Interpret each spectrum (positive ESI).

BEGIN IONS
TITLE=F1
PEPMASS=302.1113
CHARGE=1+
70.066 1
88.076 1
106.086 1
213.063 2
214.071 15 C10H9F3N2+•
215.043 4 C9H6F3N2O+
227.079 1
229.058 78 C10H8F3N2O+
246.046 7
260.064 100 C10H9F3N3O2+
302.111 94 C13H15F3N3O2+ precursor
END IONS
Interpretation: [M+H]+ of C13H14F3N3O2, probably 2-ethyl-7-nitro-1-propyl-5-(trifluoromethyl)benzimidazole, CCCn1c(CC)nc2cc(C(F)(F)F)cc([N+](=O)[O-])c21. Estimated probability 0.70. Observed at 6.2 min.
Structure candidates for C13H14F3N3O2 [M+H]+, most likely first: 70% 2-ethyl-7-nitro-1-propyl-5-(trifluoromethyl)benzimidazole, CCCn1c(CC)nc2cc(C(F)(F)F)cc([N+](=O)[O-])c21; 30% other

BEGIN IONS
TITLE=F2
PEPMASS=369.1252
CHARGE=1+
53.039 3
91.055 7 C7H7+
95.050 6 C6H7O+
152.062 16 C12H8+•
153.070 14 C12H9+
168.057 2
215.026 2
228.093 6
233.036 24 C12H10O3P+
244.241 2
251.046 10 C12H12O4P+
324.326 2
327.077 100 C18H16O4P+
369.124 51 C21H22O4P+ precursor
END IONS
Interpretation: [M+H]+ of C21H21O4P; a weak lead is diphenyl (4-propan-2-ylphenyl) phosphate, CC(C)c1ccc(OP(=O)(Oc2ccccc2)Oc2ccccc2)cc1 or something close to it. Likely class: Organic phosphoric acids and derivatives. Estimated probability 0.51. Observed at 7.3 min.
Structure candidates for C21H21O4P [M+H]+, most likely first: 30% 2-Isopropylphenyl diphenyl phosphate, CC(C)c1ccccc1OP(=O)(Oc1ccccc1)Oc1ccccc1; 19% diphenyl (4-propan-2-ylphenyl) phosphate, CC(C)c1ccc(OP(=O)(Oc2ccccc2)Oc2ccccc2)cc1; 3% diphenyl (3-propan-2-ylphenyl) phosphate, CC(C)c1cccc(OP(=O)(Oc2ccccc2)Oc2ccccc2)c1; 48% other

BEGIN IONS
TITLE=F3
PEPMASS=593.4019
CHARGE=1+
57.071 2 C4H9+
71.086 3 C5H11+
121.065 10 C8H9O+
139.075 6 C8H11O2+
149.060 11 C9H9O2+
167.070 7 C9H11O3+
177.054 5 C10H9O3+
195.065 5 C10H11O4+
213.076 16 C10H13O5+
310.307 2
421.255 2 C22H38NaO6+
481.279 2 C24H42NaO8+
533.380 5
593.401 100 C32H58NaO8+ precursor
END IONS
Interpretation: Likely formula C32H58O8 ([M+Na]+, ion C32H58NaO8+). This ion alone may not settle the call. Estimated probability 0.80. Observed at 9.5 min.

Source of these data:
MS platform: Q Exactive Plus
This injection: setting: city: Blue Springs; state: MO; method: C18 reverse phase, positive mode, Q Exactive Plus; extract: methanol/dichloromethane/ethyl acetate/acetonitrile 1:1:1:1; material: backyard soil
Dataset: Universtiy of Oklahoma USA soils 2019
Keywords: soil, citizen science
MassIVE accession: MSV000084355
